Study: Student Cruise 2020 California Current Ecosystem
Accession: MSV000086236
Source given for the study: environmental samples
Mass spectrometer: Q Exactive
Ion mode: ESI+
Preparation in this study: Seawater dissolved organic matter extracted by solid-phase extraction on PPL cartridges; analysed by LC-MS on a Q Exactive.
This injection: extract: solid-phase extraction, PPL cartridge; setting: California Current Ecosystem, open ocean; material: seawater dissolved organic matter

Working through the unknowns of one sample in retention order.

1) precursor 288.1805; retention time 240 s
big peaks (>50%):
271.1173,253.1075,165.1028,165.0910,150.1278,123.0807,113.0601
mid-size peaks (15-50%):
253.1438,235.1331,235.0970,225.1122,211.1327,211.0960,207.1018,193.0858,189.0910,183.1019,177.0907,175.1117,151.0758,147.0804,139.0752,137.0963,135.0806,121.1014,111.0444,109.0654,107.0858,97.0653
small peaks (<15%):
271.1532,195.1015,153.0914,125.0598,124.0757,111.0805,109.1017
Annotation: Best ion formula, uncertain: C14H26NO5+.
Fragment ions: 97.0653: C6H9O+; 107.0858: C8H11+; 109.0654: C7H9O+; 109.1017: C8H13+; 111.0444: C6H7O2+; 111.0805: C7H11O+; 113.0601: C6H9O2+; 125.0598: C7H9O2+; 135.0806: C9H11O+; 139.0752: C8H11O2+; 147.0804: C10H11O+; 150.1278: C10H16N+; 151.0758: C9H11O2+; 153.0914: C9H13O2+; 175.1117: C12H15O+; 177.0907: C11H13O2+; 183.1019: C10H15O3+; 189.0910: C12H13O2+ (C2H13NO3 lost); 193.0858: C11H13O3+ (C3H13NO2 lost); 195.1015: C11H15O3+ (C3H11NO2 lost); 207.1018: C12H15O3+ (C2H11NO2 lost); 211.1327: C12H19O3+ (C2H7NO2 lost); 225.1122: C12H17O4+ (C2H9NO lost); 235.1331: C14H19O3+ (2 H2O + NH3 lost); 253.1438: C14H21O4+ (H2O + NH3 lost)

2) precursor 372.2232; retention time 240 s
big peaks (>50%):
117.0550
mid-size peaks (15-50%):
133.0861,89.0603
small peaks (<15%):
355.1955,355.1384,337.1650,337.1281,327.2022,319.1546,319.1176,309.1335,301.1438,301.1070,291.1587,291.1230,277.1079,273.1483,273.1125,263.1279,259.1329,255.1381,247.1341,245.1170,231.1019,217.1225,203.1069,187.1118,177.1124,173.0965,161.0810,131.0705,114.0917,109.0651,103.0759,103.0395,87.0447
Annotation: [M+NH4]+ of C15H30O9, probably COC(=O)COCCOCCOCCOCCOCCOCCO. Likely class: Carboxylic acids and derivatives.
Fragment ions: 87.0447: C4H7O2+; 89.0603: C4H9O2+ from *CCOCCO; 117.0550: C5H9O3+; 133.0861: C6H13O3+ from *CCOCCOCCO; 161.0810: C7H13O4+; 177.1124: C8H17O4+ from *CCOCCOCCOCCO
Ranked candidates for C15H30O9 [M+NH4]+: 71% COC(=O)COCCOCCOCCOCCOCCOCCO; 5% O=C(O)CCOCCOCCOCCOCCOCCOCCO; 24% not listed

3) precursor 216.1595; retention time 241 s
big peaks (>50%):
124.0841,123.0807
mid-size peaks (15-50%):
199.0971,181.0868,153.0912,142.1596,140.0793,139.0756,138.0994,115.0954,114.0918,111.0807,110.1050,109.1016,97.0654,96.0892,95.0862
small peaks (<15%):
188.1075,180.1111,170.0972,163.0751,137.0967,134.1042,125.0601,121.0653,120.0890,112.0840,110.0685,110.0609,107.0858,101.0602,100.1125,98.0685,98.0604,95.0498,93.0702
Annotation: Composition C11H22NO3+; not identified further.

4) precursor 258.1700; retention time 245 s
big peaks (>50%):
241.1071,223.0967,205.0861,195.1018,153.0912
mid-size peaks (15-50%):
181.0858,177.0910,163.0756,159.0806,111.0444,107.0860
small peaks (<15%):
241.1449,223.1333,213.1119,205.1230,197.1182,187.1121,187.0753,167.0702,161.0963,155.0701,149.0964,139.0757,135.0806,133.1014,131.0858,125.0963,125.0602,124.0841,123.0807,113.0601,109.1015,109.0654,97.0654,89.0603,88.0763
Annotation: Ion C13H24NO4+, likely [M+NH4]+ of C13H20O4; structure open.
Fragment ions: 107.0860: C8H11+; 109.0654: C7H9O+; 109.1015: C8H13+; 111.0444: C6H7O2+; 113.0601: C6H9O2+; 125.0602: C7H9O2+; 125.0963: C8H13O+; 131.0858: C10H11+; 133.1014: C10H13+; 135.0806: C9H11O+; 149.0964: C10H13O+; 153.0912: C9H13O2+; 155.0701: C8H11O3+; 159.0806: C11H11O+ (C2H13NO3 lost); 161.0963: C11H13O+ (C2H11NO3 lost); 163.0756: C10H11O2+ (C3H13NO2 lost); 177.0910: C11H13O2+ (C2H11NO2 lost); 181.0858: C10H13O3+ (C3H11NO lost); 187.1121: C13H15O+ (H9NO3 lost); 195.1018: C11H15O3+ (C2H9NO lost); 205.1230: C13H17O2+ (2 H2O + NH3 lost); 213.1119: C11H17O4+ (C2H7N lost); 223.1333: C13H19O3+ (H2O + NH3 lost); 241.1449: C13H21O4+ (NH3 lost)

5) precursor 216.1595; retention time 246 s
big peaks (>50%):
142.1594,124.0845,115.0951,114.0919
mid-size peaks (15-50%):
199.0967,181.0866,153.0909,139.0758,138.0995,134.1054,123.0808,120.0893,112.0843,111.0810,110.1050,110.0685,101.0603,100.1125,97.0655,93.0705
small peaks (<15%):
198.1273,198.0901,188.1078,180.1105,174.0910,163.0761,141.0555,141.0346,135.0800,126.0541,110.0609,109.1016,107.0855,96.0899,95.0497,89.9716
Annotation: Ion C11H22NO3+, likely [M+H]+ of C11H21NO3; structure open.

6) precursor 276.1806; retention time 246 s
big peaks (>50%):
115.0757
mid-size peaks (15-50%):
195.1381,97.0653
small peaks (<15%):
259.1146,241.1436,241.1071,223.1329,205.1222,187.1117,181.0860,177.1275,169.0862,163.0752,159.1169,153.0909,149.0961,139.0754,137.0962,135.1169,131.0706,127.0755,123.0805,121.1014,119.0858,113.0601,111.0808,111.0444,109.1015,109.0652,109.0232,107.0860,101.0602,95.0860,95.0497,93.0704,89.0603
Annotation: Ion C13H26NO5+, likely [M+NH4]+ of C13H22O5; structure open.
Fragment ions: 97.0653: C6H9O+; 113.0601: C6H9O2+; 115.0757: C6H11O2+; 139.0754: C8H11O2+; 159.1169: C12H15+; 177.1275: C12H17O+ (CH9NO4 lost); 195.1381: C12H19O2+ (CH7NO3 lost); 205.1222: C13H17O2+ (H9NO3 lost); 223.1329: C13H19O3+ (2 H2O + NH3 lost)

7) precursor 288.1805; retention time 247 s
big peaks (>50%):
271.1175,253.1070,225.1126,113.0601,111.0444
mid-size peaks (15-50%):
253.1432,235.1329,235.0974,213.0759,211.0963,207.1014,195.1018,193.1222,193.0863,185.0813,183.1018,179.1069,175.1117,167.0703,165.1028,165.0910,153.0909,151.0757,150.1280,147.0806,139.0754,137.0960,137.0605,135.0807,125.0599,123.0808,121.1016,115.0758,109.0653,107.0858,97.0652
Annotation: Best ion formula, uncertain: C14H26NO5+.
Fragment ions: 97.0652: C6H9O+; 107.0858: C8H11+; 109.0653: C7H9O+; 111.0444: C6H7O2+; 113.0601: C6H9O2+; 115.0758: C6H11O2+; 125.0599: C7H9O2+; 135.0807: C9H11O+; 137.0605: C8H9O2+; 139.0754: C8H11O2+; 147.0806: C10H11O+; 150.1280: C10H16N+; 151.0757: C9H11O2+; 153.0909: C9H13O2+; 175.1117: C12H15O+; 179.1069: C11H15O2+; 183.1018: C10H15O3+; 185.0813: C9H13O4+; 193.0863: C11H13O3+ (C3H13NO2 lost); 193.1222: C12H17O2+ (C2H9NO3 lost); 195.1018: C11H15O3+ (C3H11NO2 lost); 207.1014: C12H15O3+ (C2H11NO2 lost); 211.0963: C11H15O4+ (C3H11NO lost); 225.1126: C12H17O4+ (C2H9NO lost); 235.1329: C14H19O3+ (2 H2O + NH3 lost)

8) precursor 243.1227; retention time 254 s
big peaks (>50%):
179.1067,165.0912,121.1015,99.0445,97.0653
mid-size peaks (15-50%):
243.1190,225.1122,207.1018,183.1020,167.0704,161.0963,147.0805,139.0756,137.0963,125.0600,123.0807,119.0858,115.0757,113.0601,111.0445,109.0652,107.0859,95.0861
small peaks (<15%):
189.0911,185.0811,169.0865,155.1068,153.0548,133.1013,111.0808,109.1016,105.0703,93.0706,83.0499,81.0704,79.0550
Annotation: Ion C12H19O5+, likely [M+H]+ of C12H18O5; structure open.
Fragment ions: 79.0550: C6H7+; 81.0704: C6H9+; 83.0499: C5H7O+; 93.0706: C7H9+; 95.0861: C7H11+; 97.0653: C6H9O+; 99.0445: C5H7O2+; 105.0703: C8H9+; 107.0859: C8H11+; 109.0652: C7H9O+; 109.1016: C8H13+; 111.0445: C6H7O2+; 111.0808: C7H11O+; 113.0601: C6H9O2+; 115.0757: C6H11O2+; 119.0858: C9H11+; 125.0600: C7H9O2+; 133.1013: C10H13+; 139.0756: C8H11O2+; 147.0805: C10H11O+ (C2H8O4 lost); 153.0548: C8H9O3+ (C4H10O2 lost); 155.1068: C9H15O2+ (C3H4O3 lost); 161.0963: C11H13O+ (CH6O4 lost); 165.0912: C10H13O2+ (C2H6O3 lost); 167.0704: C9H11O3+ (C3H8O2 lost); 169.0865: C9H13O3+ (C3H6O2 lost); 179.1067: C11H15O2+ (CH2O2 + H2O lost); 183.1020: C10H15O3+ (C2H4O2 lost); 185.0811: C9H13O4+ (C3H6O lost); 189.0911: C12H13O2+ (3 H2O lost); 207.1018: C12H15O3+ (2 H2O lost); 225.1122: C12H17O4+ (H2O lost)

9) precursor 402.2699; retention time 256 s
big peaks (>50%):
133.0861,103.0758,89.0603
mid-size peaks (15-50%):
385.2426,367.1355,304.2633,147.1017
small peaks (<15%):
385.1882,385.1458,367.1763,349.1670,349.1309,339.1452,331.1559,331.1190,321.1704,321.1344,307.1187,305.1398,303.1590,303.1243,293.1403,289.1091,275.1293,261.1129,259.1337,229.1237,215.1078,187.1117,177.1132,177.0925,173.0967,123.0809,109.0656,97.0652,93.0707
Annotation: [M+NH4]+ of C17H36O9; a weak lead is COCCOCCOCCOCCOCCOCCOCCOCCO or something close to it.
Fragment ions: 89.0603: C4H9O2+; 93.0707: C7H9+; 97.0652: C6H9O+; 103.0758: C5H11O2+; 109.0656: C7H9O+; 133.0861: C6H13O3+; 147.1017: C7H15O3+; 173.0967: C12H13O+; 177.0925: C11H13O2+; 177.1132: C8H17O4+; 187.1117: C13H15O+; 215.1078: C14H15O2+
Ranked candidates for C17H36O9 [M+NH4]+: 35% COCCOCCOCCOCCOCCOCCOCCOCCO; 65% not listed

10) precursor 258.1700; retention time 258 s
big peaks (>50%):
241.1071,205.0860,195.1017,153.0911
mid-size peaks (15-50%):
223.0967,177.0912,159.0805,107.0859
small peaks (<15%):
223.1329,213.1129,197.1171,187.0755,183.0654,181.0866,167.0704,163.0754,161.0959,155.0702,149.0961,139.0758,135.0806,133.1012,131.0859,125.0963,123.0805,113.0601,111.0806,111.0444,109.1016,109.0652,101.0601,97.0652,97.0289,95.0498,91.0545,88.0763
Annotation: Ion C13H24NO4+, likely [M+NH4]+ of C13H20O4; structure open.
Fragment ions: 107.0859: C8H11+; 109.0652: C7H9O+; 109.1016: C8H13+; 111.0444: C6H7O2+; 113.0601: C6H9O2+; 125.0963: C8H13O+; 131.0859: C10H11+; 135.0806: C9H11O+; 149.0961: C10H13O+; 153.0911: C9H13O2+; 155.0702: C8H11O3+; 159.0805: C11H11O+ (C2H13NO3 lost); 161.0959: C11H13O+ (C2H11NO3 lost); 163.0754: C10H11O2+ (C3H13NO2 lost); 177.0912: C11H13O2+ (C2H11NO2 lost); 181.0866: C10H13O3+ (C3H11NO lost); 195.1017: C11H15O3+ (C2H9NO lost); 197.1171: C11H17O3+ (C2H7NO lost); 213.1129: C11H17O4+ (C2H7N lost); 223.1329: C13H19O3+ (H2O + NH3 lost)

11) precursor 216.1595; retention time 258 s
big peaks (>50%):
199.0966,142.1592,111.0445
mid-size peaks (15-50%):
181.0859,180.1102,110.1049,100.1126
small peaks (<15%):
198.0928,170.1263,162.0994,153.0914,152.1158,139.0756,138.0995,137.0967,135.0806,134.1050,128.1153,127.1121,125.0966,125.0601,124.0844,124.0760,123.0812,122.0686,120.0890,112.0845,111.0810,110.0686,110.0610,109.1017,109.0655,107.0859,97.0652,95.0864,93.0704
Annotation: Best ion formula, uncertain: C11H22NO3+.
Fragment ions: 97.0652: C6H9O+; 100.1126: C6H14N+; 107.0859: C8H11+; 109.1017: C8H13+; 111.0445: C6H7O2+; 111.0810: C7H11O+; 142.1592: C9H20N+ (C2H2O3 lost); 153.0914: C9H13O2+ (C2H9NO lost)

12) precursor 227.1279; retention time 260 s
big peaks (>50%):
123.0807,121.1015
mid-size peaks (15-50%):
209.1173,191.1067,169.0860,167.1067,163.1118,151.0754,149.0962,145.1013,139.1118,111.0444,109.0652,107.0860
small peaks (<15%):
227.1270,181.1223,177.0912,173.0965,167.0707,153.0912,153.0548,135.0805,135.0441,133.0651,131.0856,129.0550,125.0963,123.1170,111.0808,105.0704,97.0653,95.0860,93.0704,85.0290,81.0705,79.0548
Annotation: Ion C12H19O4+, likely [M+H]+ of C12H18O4; structure open.
Fragment ions: 79.0548: C6H7+; 81.0705: C6H9+; 85.0290: C4H5O2+; 93.0704: C7H9+; 95.0860: C7H11+; 97.0653: C6H9O+; 105.0704: C8H9+; 107.0860: C8H11+; 109.0652: C7H9O+; 111.0444: C6H7O2+; 111.0808: C7H11O+; 123.1170: C9H15+; 125.0963: C8H13O+; 129.0550: C6H9O3+ (C6H10O lost); 131.0856: C10H11+ (C2H8O4 lost); 133.0651: C9H9O+ (C3H10O3 lost); 135.0805: C9H11O+ (C3H8O3 lost); 139.1118: C9H15O+ (C3H4O3 lost); 145.1013: C11H13+ (CH6O4 lost); 149.0962: C10H13O+ (C2H6O3 lost); 151.0754: C9H11O2+ (C3H8O2 lost); 153.0548: C8H9O3+ (C4H10O lost); 153.0912: C9H13O2+ (C3H6O2 lost); 163.1118: C11H15O+ (CH2O2 + H2O lost); 167.0707: C9H11O3+ (C3H8O lost); 167.1067: C10H15O2+ (C2H4O2 lost); 169.0860: C9H13O3+ (C3H6O lost); 173.0965: C12H13O+ (3 H2O lost); 177.0912: C11H13O2+ (CH6O2 lost); 181.1223: C11H17O2+ (CH2O2 lost); 191.1067: C12H15O2+ (2 H2O lost); 209.1173: C12H17O3+ (H2O lost); 227.1270: C12H19O4+ precursor

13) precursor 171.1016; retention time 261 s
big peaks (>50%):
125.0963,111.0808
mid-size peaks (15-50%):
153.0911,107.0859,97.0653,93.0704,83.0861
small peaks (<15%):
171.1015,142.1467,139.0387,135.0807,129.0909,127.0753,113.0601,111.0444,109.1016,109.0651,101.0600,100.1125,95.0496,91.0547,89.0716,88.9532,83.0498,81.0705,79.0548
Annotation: Ion C9H15O3+, likely [M+H]+ of C9H14O3; structure open. Likely class: Lactones.
Fragment ions: 83.0861: C6H11+ (C3H4O3 lost); 93.0704: C7H9+ (C2H6O3 lost); 97.0653: C6H9O+ (C3H6O2 lost); 107.0859: C8H11+ (CH2O2 + H2O lost); 111.0444: C6H7O2+ (C3H8O lost); 111.0808: C7H11O+ (C2H4O2 lost); 125.0963: C8H13O+ (CH2O2 lost); 153.0911: C9H13O2+ (H2O lost); 171.1015: C9H15O3+ precursor

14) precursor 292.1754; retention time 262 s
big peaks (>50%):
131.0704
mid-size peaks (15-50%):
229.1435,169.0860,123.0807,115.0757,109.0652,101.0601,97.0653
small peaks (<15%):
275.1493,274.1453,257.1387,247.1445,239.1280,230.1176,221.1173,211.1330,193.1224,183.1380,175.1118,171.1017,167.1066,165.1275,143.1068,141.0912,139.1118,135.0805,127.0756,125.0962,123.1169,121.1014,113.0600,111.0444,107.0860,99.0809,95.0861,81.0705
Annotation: Ion C13H26NO6+, likely [M+NH4]+ of C13H22O6; structure open.
Fragment ions: 81.0705: C6H9+; 97.0653: C6H9O+; 101.0601: C5H9O2+; 107.0860: C8H11+; 109.0652: C7H9O+; 111.0444: C6H7O2+; 113.0600: C6H9O2+; 115.0757: C6H11O2+; 123.1169: C9H15+; 127.0756: C7H11O2+; 131.0704: C6H11O3+; 135.0805: C9H11O+; 165.1275: C11H17O+; 167.1066: C10H15O2+; 171.1017: C9H15O3+; 183.1380: C11H19O2+; 193.1224: C12H17O2+ (CH9NO4 lost); 211.1330: C12H19O3+ (CH7NO3 lost); 229.1435: C12H21O4+ (CH5NO2 lost); 257.1387: C13H21O5+ (H2O + NH3 lost); 275.1493: C13H23O6+ (NH3 lost)

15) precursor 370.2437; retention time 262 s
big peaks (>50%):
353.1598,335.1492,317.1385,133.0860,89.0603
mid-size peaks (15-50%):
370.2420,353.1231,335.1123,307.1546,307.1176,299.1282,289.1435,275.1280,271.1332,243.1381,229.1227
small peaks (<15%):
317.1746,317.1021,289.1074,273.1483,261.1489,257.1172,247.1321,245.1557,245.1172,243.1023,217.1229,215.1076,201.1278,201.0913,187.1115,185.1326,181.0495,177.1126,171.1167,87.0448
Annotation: Ion C16H36NO8+, likely [M+NH4]+ of C16H32O8; structure open. Much of the strong signal is not assigned to this ion.
